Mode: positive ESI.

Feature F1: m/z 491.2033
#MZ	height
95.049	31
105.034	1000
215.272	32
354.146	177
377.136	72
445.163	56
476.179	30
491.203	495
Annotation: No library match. Ranked ion formulas (unconfirmed): C22H36O10P+, score 0.61; C27H32NaO7+, score 0.31. Top candidate: [M+H]+ of C22H35O10P. Assuming C22H36O10P+: assigned ions: 445.163 C20H30O9P+, 377.136 C16H26O8P+, 105.034 C7H5O+. It comes off at 6.3 min.

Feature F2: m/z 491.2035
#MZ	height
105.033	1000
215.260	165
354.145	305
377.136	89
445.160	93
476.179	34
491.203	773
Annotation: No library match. Formula: undetermined. It comes off at 6.3 min.

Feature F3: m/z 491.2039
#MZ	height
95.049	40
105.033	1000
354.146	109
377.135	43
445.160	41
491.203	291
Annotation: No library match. Ranked ion formulas (unconfirmed): C22H36O10P+, score 0.60; C27H32NaO7+, score 0.23. Top candidate: [M+H]+ of C22H35O10P. Assuming C22H36O10P+: main product ions: 377.135 C16H26O8P+, 105.033 C7H5O+, 95.049 C6H7O+. It comes off at 6.3 min.

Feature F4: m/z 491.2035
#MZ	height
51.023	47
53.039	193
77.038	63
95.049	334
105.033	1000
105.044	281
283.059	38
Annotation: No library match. Ranked ion formulas (unconfirmed): C25H27N6O5+, score 0.19. Fragments with one fitting formula: 105.044 C6H5N2+, 95.049 C6H7O+, 77.038 C6H5+, 53.039 C4H5+. It comes off at 6.3 min.

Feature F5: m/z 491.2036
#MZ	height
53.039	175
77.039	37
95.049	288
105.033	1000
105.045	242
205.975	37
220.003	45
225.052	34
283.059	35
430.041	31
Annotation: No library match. Formula: undetermined. Fragments with one fitting formula: 105.045 C6H5N2+, 95.049 C6H7O+, 53.039 C4H5+. It comes off at 6.3 min.

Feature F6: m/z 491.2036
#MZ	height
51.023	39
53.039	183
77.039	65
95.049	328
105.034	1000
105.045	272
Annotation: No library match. Ranked ion formulas (unconfirmed): C25H27N6O5+, score 0.09. Fragments with one fitting formula: 105.045 C6H5N2+, 95.049 C6H7O+, 77.039 C6H5+, 53.039 C4H5+. It comes off at 6.3 min.

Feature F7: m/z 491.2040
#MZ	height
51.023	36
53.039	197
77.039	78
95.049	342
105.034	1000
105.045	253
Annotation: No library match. Formula: undetermined. Fragments with one fitting formula: 105.045 C6H5N2+, 95.049 C6H7O+, 77.039 C6H5+, 53.039 C4H5+. It comes off at 6.2 min.

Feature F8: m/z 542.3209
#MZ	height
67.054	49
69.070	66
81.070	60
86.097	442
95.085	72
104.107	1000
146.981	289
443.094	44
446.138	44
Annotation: Ion formula probably C26H50NNaO7P+. It comes off at 6.0 min.
Assigned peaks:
146.981 C2H5NaO4P+
104.107 C5H14NO+
95.085 C7H11+
86.097 C5H12N+
81.070 C6H9+
69.070 C5H9+
67.054 C5H7+

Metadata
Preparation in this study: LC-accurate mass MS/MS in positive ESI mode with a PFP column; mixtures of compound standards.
Sample metadata: run type: standard; material: mixture of reference compounds (metabolites and exposome chemicals); method: positive ESI, PFP column
Study: 2022 CASMI Contest - Raw Data
MassIVE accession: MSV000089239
